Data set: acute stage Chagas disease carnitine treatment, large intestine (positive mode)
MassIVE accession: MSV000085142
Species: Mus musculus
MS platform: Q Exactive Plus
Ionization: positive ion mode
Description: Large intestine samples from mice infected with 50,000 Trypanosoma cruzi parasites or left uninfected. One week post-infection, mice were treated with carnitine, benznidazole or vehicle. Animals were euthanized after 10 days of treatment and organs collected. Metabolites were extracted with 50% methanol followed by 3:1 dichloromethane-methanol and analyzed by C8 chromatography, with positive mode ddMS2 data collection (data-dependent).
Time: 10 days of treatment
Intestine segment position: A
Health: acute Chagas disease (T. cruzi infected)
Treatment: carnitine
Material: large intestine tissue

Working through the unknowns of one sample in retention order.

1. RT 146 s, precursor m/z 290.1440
> 290.142 1000 "C13H24NO4S+ precursor";
> 93.070 312 "C7H9+";
> 273.115 284 "C13H21O4S+ (loss of NH3)";
> 67.055 244 "C5H7+";
> 81.070 223 "C6H9+";
> 91.055 216 "C7H7+";
> 95.086 191 "C7H11+";
> 109.101 187 "C8H13+";
> 79.055 183 "C6H7+";
> 132.011 174 "C4H6NO2S+";
> 58.996 171 "C2H3S+";
> 56.050 168 "C3H6N+";
> 107.086 161 "C8H11+";
> 212.110 156 "C11H18NOS+ (loss of C2H6O3)";
> 97.011 154 "C5H5S+";
> 86.006 152 "C3H4NS+";
> 154.122 151 "C9H16NO+";
> 135.080 150 "C9H11O+"
Identity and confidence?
Best ion formula, uncertain: C13H24NO4S+. Confidence 0.64.

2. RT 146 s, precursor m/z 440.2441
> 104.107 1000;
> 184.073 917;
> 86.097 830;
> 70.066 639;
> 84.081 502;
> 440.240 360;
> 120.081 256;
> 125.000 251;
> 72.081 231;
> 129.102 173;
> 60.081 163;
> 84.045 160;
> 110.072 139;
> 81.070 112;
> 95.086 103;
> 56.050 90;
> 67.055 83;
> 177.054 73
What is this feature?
By mass alone: 120.081 C8H10N+, 104.107 C5H14NO+, 95.086 C7H11+, 86.097 C5H12N+, 84.081 C5H10N+, 84.045 C4H6NO+, 81.070 C6H9+, 72.081 C4H10N+, 70.066 C4H8N+, 67.055 C5H7+, 60.081 C3H10N+, 56.050 C3H6N+. Often a marker: 120.081 (phenylalanine immonium), 104.107 (choline), 84.081 (lysine or pipecolate immonium); isomers are possible. No formula scored well. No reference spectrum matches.

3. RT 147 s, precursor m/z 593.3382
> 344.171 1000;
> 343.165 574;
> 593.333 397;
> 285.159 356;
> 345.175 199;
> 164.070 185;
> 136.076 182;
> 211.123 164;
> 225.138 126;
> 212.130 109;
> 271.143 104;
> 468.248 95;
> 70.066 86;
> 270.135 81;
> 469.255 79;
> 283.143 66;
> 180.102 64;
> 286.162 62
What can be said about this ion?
By mass alone: 70.066 C4H8N+. No formula scored well. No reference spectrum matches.

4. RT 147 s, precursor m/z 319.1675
> 148.076 1000 "C9H10NO+";
> 166.086 824 "C9H12NO2+";
> 194.081 463 "C10H12NO3+";
> 273.159 246 "C16H21N2O2+ (loss of CH2O2)";
> 301.154 184 "C17H21N2O3+ (loss of H2O)";
> 134.060 138 "C8H8NO+";
> 106.065 135 "C7H8N+";
> 81.070 101 "C6H9+";
> 149.080 95;
> 93.070 95 "C7H9+";
> 124.076 87 "C7H10NO+";
> 70.066 84 "C4H8N+";
> 95.086 79 "C7H11+";
> 84.081 76 "C5H10N+";
> 167.090 76;
> 67.055 73 "C5H7+";
> 176.071 65 "C10H10NO2+";
> 79.055 64 "C6H7+"
Annotation?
C17H23N2O4+; most likely C17H22N2O4 as [M+H]+. No structure assigned. Confidence 0.88.

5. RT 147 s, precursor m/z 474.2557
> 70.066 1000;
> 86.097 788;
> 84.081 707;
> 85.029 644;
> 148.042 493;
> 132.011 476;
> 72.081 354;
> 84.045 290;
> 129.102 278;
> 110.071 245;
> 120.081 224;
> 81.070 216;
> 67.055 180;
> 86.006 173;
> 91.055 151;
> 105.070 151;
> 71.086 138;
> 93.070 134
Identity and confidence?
By mass alone: 120.081 C8H10N+, 105.070 C8H9+, 93.070 C7H9+, 91.055 C7H7+, 86.097 C5H12N+, 85.029 C4H5O2+, 84.081 C5H10N+, 84.045 C4H6NO+, 81.070 C6H9+, 72.081 C4H10N+, 71.086 C5H11+, 70.066 C4H8N+, 67.055 C5H7+. Often a marker: 120.081 (phenylalanine immonium), 91.055 (benzyl or tropylium), 84.081 (lysine or pipecolate immonium); isomers are possible. No formula scored well. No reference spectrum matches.

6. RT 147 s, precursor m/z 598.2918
> 86.097 1000 "C5H12N+";
> 70.066 882 "C4H8N+";
> 120.081 681 "C8H10N+";
> 84.081 490 "C5H10N+";
> 72.081 293 "C4H10N+";
> 129.102 289 "C6H13N2O+";
> 84.045 219 "C4H6NO+";
> 110.071 191 "C5H8N3+";
> 318.180 113;
> 596.345 103;
> 281.113 98;
> 346.180 92;
> 56.050 87 "C3H6N+";
> 102.055 83 "C4H8NO2+";
> 205.097 70 "C11H13N2O2+";
> 345.175 66;
> 136.076 59 "C8H10NO+";
> 121.084 57
Best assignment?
Best ion formula, uncertain: C33H41N3NaO6+. Another ion of the same compound would help confirm this. Confidence 0.79.

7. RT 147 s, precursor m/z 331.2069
> 331.205 1000 "C16H31N2O3S+ precursor";
> 210.185 789 "C13H24NO+";
> 109.101 304 "C8H13+";
> 67.055 292 "C5H7+";
> 81.070 273 "C6H9+";
> 268.172 249 "C15H26NOS+ (loss of CH5NO2)";
> 97.011 241 "C5H5S+";
> 95.086 209 "C7H11+";
> 314.178 176 "C16H28NO3S+ (loss of NH3)";
> 85.029 157 "C4H5O2+";
> 93.070 143 "C7H9+";
> 79.055 112 "C6H7+";
> 70.066 107 "C4H8N+";
> 55.055 104 "C4H7+";
> 107.086 102 "C8H11+";
> 211.189 93;
> 84.081 92 "C5H10N+";
> 91.055 91 "C7H7+"
What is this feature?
Best ion formula, uncertain: C16H31N2O3S+. A better scan would help confirm this. Confidence 0.77.

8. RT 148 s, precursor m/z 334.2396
> 334.237 1000 "C20H32NO3+ precursor";
> 81.070 181 "C6H9+";
> 70.066 175 "C4H8N+";
> 67.055 168 "C5H7+";
> 84.081 148 "C5H10N+";
> 95.086 145 "C7H11+";
> 93.070 140 "C7H9+";
> 91.055 139 "C7H7+";
> 105.070 136 "C8H9+";
> 79.055 130 "C6H7+";
> 86.097 128 "C5H12N+";
> 119.086 103 "C9H11+";
> 55.055 102 "C4H7+";
> 107.086 95 "C8H11+";
> 69.070 88 "C5H9+";
> 131.085 80 "C10H11+";
> 257.128 79;
> 303.133 78
Which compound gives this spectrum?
Best ion formula, uncertain: C20H32NO3+. Confidence 0.74.

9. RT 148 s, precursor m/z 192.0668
> 146.060 1000 "C9H8NO+ (loss of CH2O2)";
> 174.055 224 "C10H8NO2+ (loss of H2O)";
> 135.044 224 "C8H7O2+ (loss of C2H3NO)";
> 94.066 189 "C6H8N+ (loss of C4H2O3)";
> 105.070 182 "C8H9+ (loss of C2HNO3)";
> 133.101 163;
> 150.055 160 "C8H8NO2+ (loss of C2H2O)";
> 91.055 153 "C7H7+";
> 132.044 136 "C8H6NO+ (loss of C2H4O2)";
> 105.963 124;
> 192.064 124 "C10H10NO3+ precursor";
> 104.049 123 "C7H6N+ (loss of C3H4O3)";
> 81.070 107;
> 69.070 105;
> 79.055 104 "C6H7+";
> 131.085 102;
> 93.070 98 "C7H9+ (loss of C3HNO3)";
> 67.055 96 "C5H7+"
Best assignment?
C10H10NO3+; most likely C10H9NO3 as [M+H]+. No structure assigned. A better scan would help confirm this. Confidence 0.74.
Chance of each structure for C10H9NO3 [M+H]+: 5-hydroxyindole-3-acetic acid, O=C(O)Cc1c[nH]c2ccc(O)cc12 0.42; something else 0.58

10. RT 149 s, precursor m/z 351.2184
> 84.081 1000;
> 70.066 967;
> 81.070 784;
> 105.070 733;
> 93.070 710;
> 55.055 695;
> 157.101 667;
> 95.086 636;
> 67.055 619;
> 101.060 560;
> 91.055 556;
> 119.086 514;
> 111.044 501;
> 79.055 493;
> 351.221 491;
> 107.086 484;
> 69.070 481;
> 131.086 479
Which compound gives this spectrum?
By mass alone: 157.101 C12H13+, 131.086 C10H11+, 119.086 C9H11+, 107.086 C8H11+, 105.070 C8H9+, 95.086 C7H11+, 93.070 C7H9+, 91.055 C7H7+, 84.081 C5H10N+, 81.070 C6H9+, 79.055 C6H7+, 70.066 C4H8N+, 69.070 C5H9+, 67.055 C5H7+, 55.055 C4H7+. Often a marker: 91.055 (benzyl or tropylium), 84.081 (lysine or pipecolate immonium), 70.066 (proline immonium); isomers are possible. Formula candidates: C21H27N4O+ (91% of fragment height). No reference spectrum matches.

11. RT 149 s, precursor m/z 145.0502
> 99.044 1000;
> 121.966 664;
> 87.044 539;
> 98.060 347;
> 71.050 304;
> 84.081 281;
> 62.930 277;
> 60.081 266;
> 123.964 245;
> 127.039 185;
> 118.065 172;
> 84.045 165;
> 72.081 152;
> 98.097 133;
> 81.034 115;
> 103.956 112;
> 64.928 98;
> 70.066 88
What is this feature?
Mass differences fit H2O to 127.039, CH2O2 to 99.044, CH2O2 + H2O to 81.034, C2H2O3 to 71.050. By mass alone: 87.044 C4H7O2+, 84.045 C4H6NO+, 81.034 C5H5O+, 71.050 C4H7O+. Often a marker: 84.045 (glutamate or glutamine fragment); isomers are possible. No formula scored well. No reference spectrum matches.

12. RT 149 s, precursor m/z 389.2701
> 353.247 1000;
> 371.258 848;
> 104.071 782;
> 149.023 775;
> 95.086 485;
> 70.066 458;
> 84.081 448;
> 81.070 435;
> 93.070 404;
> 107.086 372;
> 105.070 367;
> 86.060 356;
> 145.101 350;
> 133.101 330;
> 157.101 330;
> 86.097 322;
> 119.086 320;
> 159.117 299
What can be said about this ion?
By mass alone: 159.117 C12H15+, 157.101 C12H13+, 145.101 C11H13+, 133.101 C10H13+, 119.086 C9H11+, 107.086 C8H11+, 105.070 C8H9+, 104.071 C4H10NO2+, 95.086 C7H11+, 93.070 C7H9+, 86.097 C5H12N+, 86.060 C4H8NO+, 84.081 C5H10N+, 81.070 C6H9+, 70.066 C4H8N+. Often a marker: 86.097 (leucine or isoleucine immonium), 84.081 (lysine or pipecolate immonium), 70.066 (proline immonium); isomers are possible. No formula scored well. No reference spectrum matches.

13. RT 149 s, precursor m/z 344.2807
> 308.258 1000 "C19H34NO2+ (loss of 2 H2O)";
> 82.066 692;
> 70.066 640;
> 81.070 572 "C6H9+";
> 67.055 473 "C5H7+";
> 57.071 450 "C4H9+";
> 95.086 444 "C7H11+";
> 60.045 432;
> 93.070 427 "C7H9+";
> 86.097 411;
> 91.055 406 "C7H7+";
> 84.081 390;
> 69.070 370 "C5H9+";
> 79.055 352 "C6H7+";
> 55.055 350 "C4H7+";
> 105.070 343 "C8H9+";
> 107.086 325 "C8H11+";
> 119.086 306 "C9H11+"
What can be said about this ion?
Best ion formula, uncertain: C19H38NO4+. Confidence 0.78.

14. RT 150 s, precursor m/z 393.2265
> 393.224 1000 "C20H34NaO6+ precursor";
> 375.213 170 "C20H32NaO5+ (loss of H2O)";
> 376.217 30;
> 149.023 29 "C8H5O3+";
> 166.086 12;
> 120.081 11;
> 70.066 9;
> 86.097 9;
> 91.054 7 "C7H7+";
> 84.081 6;
> 137.046 6;
> 377.221 6;
> 110.071 6;
> 79.054 6;
> 71.086 5
Which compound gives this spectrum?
[M+Na]+ of C20H34O6; best candidate, uncertain: 6-keto-PGF1a, CCCCCC(O)C=CC1C(O)CC(O)C1CC(=O)CCCCC(=O)O. Confidence 0.68.
Chance of each structure for C20H34O6 [M+Na]+: 6-keto-PGF1a, CCCCCC(O)C=CC1C(O)CC(O)C1CC(=O)CCCCC(=O)O 0.68; grayanotoxin III, CC1(O)CC23CC(O)C4(O)C(CC(O)C4(C)C)C(C)(O)C2CCC1C3O 0.05; CC1(O)CC23CC1CCC2C(C)(O)C1CC(O)C(C)(C)C1(O)C(O)C3O 0.04; Kalmanol, CC1(O)CC2(O)CC(O)C3(O)C(CC(O)C3(C)C)C(C)(O)C3CCC1C32 0.03; something else 0.20

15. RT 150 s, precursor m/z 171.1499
> 171.149 1000 "C9H19N2O+ precursor";
> 72.045 978 "C3H6NO+ (loss of C6H13N)";
> 89.071 966 "C3H9N2O+ (loss of C6H10)";
> 84.045 629 "C4H6NO+ (loss of C5H13N)";
> 130.050 428;
> 83.086 338 "C6H11+ (loss of C3H8N2O)";
> 55.055 332 "C4H7+";
> 111.044 281;
> 93.058 238 "C6H7N+•";
> 70.066 235 "C4H8N+";
> 86.097 209 "C5H12N+ (loss of C4H7NO)";
> 92.050 183 "C6H6N+ (loss of C3H13NO)";
> 128.951 161;
> 69.070 161 "C5H9+";
> 117.070 152;
> 153.091 146;
> 98.984 135;
> 67.055 135 "C5H7+"
Which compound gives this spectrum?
Best ion formula, uncertain: C9H19N2O+. Confidence 0.57.

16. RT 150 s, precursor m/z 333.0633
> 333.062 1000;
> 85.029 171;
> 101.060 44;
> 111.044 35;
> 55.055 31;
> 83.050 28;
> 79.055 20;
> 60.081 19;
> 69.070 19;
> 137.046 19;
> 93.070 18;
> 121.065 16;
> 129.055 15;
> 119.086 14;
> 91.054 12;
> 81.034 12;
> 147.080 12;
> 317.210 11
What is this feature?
By mass alone: 121.065 C8H9O+, 119.086 C9H11+, 93.070 C7H9+, 91.054 C7H7+, 85.029 C4H5O2+, 83.050 C5H7O+, 81.034 C5H5O+, 79.055 C6H7+, 69.070 C5H9+, 60.081 C3H10N+, 55.055 C4H7+. Often a marker: 85.029 (the acylcarnitine marker); isomers are possible. No formula scored well. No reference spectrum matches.

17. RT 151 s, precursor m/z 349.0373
> 137.046 1000 "C5H5N4O+";
> 347.221 446;
> 84.081 427 "C5H10N+";
> 81.070 411 "C6H9+";
> 93.070 366 "C7H9+";
> 95.086 359 "C7H11+";
> 121.065 334 "C8H9O+";
> 67.055 322 "C5H7+";
> 107.086 302 "C8H11+";
> 349.037 294 "C12H14KN4O4S+ precursor";
> 70.066 289 "C4H8N+";
> 105.070 278 "C8H9+";
> 119.086 276 "C9H11+";
> 79.055 245 "C6H7+";
> 91.055 230 "C7H7+";
> 86.097 201;
> 133.101 199 "C10H13+";
> 97.065 189 "C6H9O+"
What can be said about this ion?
[M+K]+ of C12H14N4O4S, probably Sulfadimethoxine, COc1cc(NS(=O)(=O)c2ccc(N)cc2)nc(OC)n1. A better scan would help confirm this. Confidence 0.76.
Chance of each structure for C12H14N4O4S [M+K]+: Sulfadimethoxine, COc1cc(NS(=O)(=O)c2ccc(N)cc2)nc(OC)n1 0.76; something else 0.24

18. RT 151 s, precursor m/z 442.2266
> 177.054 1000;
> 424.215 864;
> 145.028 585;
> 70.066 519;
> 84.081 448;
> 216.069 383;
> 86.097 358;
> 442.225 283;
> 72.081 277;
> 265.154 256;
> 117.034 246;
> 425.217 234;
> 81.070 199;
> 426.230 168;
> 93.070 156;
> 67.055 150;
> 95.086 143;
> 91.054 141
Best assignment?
Formula candidates: C22H36NO6S+ (92% of fragment height). Assuming C22H36NO6S+: fragments: 424.215 C22H34NO5S+, 216.069 C9H14NO3S+, 177.054 C10H9O3+, 145.028 C9H5O2+, 117.034 C8H5O+, 95.086 C7H11+, 93.070 C7H9+, 91.054 C7H7+, 86.097 C5H12N+, 84.081 C5H10N+, 81.070 C6H9+, 72.081 C4H10N+, 70.066 C4H8N+, 67.055 C5H7+. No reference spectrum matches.

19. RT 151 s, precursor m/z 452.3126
> 110.071 1000 "C5H8N3+";
> 452.311 810 "C24H42N3O5+ precursor";
> 156.077 227 "C6H10N3O2+";
> 70.066 162 "C4H8N+";
> 84.081 137 "C5H10N+";
> 83.061 132 "C4H7N2+";
> 95.061 132 "C5H7N2+";
> 406.306 103 "C23H40N3O3+ (loss of CH2O2)";
> 86.097 102 "C5H12N+";
> 81.070 78 "C6H9+";
> 95.086 69 "C7H11+";
> 67.055 68 "C5H7+";
> 55.055 66 "C4H7+";
> 93.045 60 "C5H5N2+";
> 120.081 60 "C8H10N+";
> 72.081 55 "C4H10N+";
> 111.075 52;
> 69.070 52 "C5H9+"
Identity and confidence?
C24H42N3O5+; most likely C24H41N3O5 as [M+H]+. No structure assigned. A better scan would help confirm this. Confidence 0.81.
Chance of each structure for C24H41N3O5 [M+H]+: O=C(O)CCCCCCCCCCCCCCCCC(=O)NC(Cc1cnc[nH]1)C(=O)O (in silico) 0.07; O=C(CCCCCCCC1OC1CCCCCCCCO)NC(Cc1cnc[nH]1)C(=O)O (in silico) 0.04; something else 0.89

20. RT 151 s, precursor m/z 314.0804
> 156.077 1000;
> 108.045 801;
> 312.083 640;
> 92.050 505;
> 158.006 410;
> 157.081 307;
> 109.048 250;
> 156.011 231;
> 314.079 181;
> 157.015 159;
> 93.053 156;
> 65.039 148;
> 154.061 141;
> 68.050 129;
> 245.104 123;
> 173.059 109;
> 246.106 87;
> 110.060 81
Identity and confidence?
By mass alone: 156.077 C6H10N3O2+, 154.061 C6H8N3O2+, 92.050 C6H6N+, 68.050 C4H6N+, 65.039 C5H5+. No formula scored well. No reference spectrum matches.

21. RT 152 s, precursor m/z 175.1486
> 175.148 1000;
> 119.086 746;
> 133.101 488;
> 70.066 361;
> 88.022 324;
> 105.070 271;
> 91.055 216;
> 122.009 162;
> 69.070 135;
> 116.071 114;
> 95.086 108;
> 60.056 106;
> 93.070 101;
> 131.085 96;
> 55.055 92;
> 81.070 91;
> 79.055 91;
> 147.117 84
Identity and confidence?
Mass differences fit C2H4 to 147.117, C3H6 to 133.101, C4H8 to 119.086. By mass alone: 147.117 C11H15+, 133.101 C10H13+, 131.085 C10H11+, 119.086 C9H11+, 105.070 C8H9+, 95.086 C7H11+, 93.070 C7H9+, 91.055 C7H7+, 81.070 C6H9+, 79.055 C6H7+, 69.070 C5H9+, 55.055 C4H7+. Often a marker: 91.055 (benzyl or tropylium); isomers are possible. No formula scored well. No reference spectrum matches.

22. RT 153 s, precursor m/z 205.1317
> 205.131 1000 "C10H18N2NaO+ precursor";
> 85.029 799;
> 178.120 503 "C9H17NNaO+ (loss of HCN)";
> 60.045 218 "C2H6NO+";
> 138.055 194;
> 126.055 174;
> 84.045 163 "C4H6NO+";
> 91.055 158 "C7H7+";
> 105.070 117 "C8H9+";
> 81.070 110 "C6H9+";
> 93.070 108 "C7H9+";
> 145.049 105;
> 144.065 103;
> 60.081 101 "C3H10N+";
> 95.086 101 "C7H11+";
> 119.086 96 "C9H11+ (loss of CH7N2NaO)";
> 113.964 91;
> 79.055 79 "C6H7+"
What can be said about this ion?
Best ion formula, uncertain: C10H18N2NaO+. A better scan would help confirm this. Confidence 0.90.

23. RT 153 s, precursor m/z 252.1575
> 252.157 1000 "C12H23NNaO3+ precursor";
> 137.060 346 "C8H9O2+";
> 81.070 99 "C6H9+";
> 95.086 78 "C7H11+";
> 67.055 71 "C5H7+";
> 69.070 61 "C5H9+";
> 105.070 56 "C8H9+";
> 93.070 53 "C7H9+";
> 79.055 47 "C6H7+";
> 235.131 47 "C12H20NaO3+ (loss of NH3)";
> 91.055 45 "C7H7+";
> 136.062 45;
> 107.086 43 "C8H11+";
> 143.085 41 "C11H11+";
> 119.086 39 "C9H11+";
> 131.085 38 "C10H11+";
> 69.996 34;
> 55.055 34 "C4H7+"
Annotation?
Best ion formula, uncertain: C12H23NNaO3+. Another ion of the same compound would help confirm this. Confidence 0.83.

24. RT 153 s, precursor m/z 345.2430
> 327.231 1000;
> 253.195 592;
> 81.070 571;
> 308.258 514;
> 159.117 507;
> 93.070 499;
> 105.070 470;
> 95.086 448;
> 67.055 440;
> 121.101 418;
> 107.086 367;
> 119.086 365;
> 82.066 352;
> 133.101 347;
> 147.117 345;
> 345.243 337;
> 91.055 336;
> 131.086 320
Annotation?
By mass alone: 159.117 C12H15+, 147.117 C11H15+, 133.101 C10H13+, 131.086 C10H11+, 121.101 C9H13+, 119.086 C9H11+, 107.086 C8H11+, 105.070 C8H9+, 95.086 C7H11+, 93.070 C7H9+, 91.055 C7H7+, 82.066 C5H8N+, 81.070 C6H9+, 67.055 C5H7+. Often a marker: 91.055 (benzyl or tropylium); isomers are possible. No formula scored well. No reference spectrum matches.

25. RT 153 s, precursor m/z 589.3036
> 346.191 1000 "C22H24N3O+";
> 464.217 782 "C26H30N3O5+";
> 299.138 649 "C17H19N2O3+";
> 589.301 621 "C33H41N4O6+ precursor";
> 465.224 584;
> 333.183 572 "C18H25N2O4+";
> 466.232 441;
> 348.206 328 "C22H26N3O+";
> 406.211 270;
> 347.194 268;
> 70.066 239 "C4H8N+";
> 84.081 230 "C5H10N+";
> 86.097 167 "C5H12N+";
> 318.159 155 "C20H20N3O+";
> 334.187 131;
> 129.102 130 "C6H13N2O+";
> 211.122 122 "C14H15N2+";
> 72.081 111 "C4H10N+"
What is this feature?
C33H41N4O6+; most likely C33H40N4O6 as [M+H]+. No structure assigned. A better scan would help confirm this. Confidence 0.77.
